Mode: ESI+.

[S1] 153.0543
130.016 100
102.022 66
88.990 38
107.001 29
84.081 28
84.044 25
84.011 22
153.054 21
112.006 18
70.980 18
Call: Reads as calcium adduct ion (CaC2H13N2O3+). (p = 0.55). tR 0.2 min.

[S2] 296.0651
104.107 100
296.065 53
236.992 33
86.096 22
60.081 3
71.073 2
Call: [M+K]+ of C8H20NO6P, probably Glycero-3-phosphocholine, C[N+](C)(C)CCOP(=O)([O-])OCC(O)CO. Class: Glycerophospholipids. (p = 0.87). tR 0.2 min.
Fragment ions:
- m/z 86.096 C5H12N+
- m/z 104.107 C5H14NO+ choline
- m/z 236.992 C5H11KO6P+ from *CCOP(=O)([O-])OCC(O)CO
- m/z 296.065 C8H20KNO6P+ (precursor)
Chance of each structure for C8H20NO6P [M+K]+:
- Glycero-3-phosphocholine, C[N+](C)(C)CCOP(=O)([O-])OCC(O)CO: 0.87
- none of these: 0.13

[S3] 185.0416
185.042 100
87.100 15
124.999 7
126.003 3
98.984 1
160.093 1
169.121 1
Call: Best ion formula, uncertain: C6H10NaO5+. A better scan would help confirm this. tR 0.2 min.

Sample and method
Source: Mus musculus
Mass spectrometer: Q Exactive
Preparation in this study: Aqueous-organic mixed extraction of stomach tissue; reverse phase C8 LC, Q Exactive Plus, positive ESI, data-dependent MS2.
Health: uninfected
Material: stomach tissue
Time: 12 days
Method: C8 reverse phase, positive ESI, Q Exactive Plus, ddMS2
Stomach position: left
Project: Mice GIMap Stomach Positive
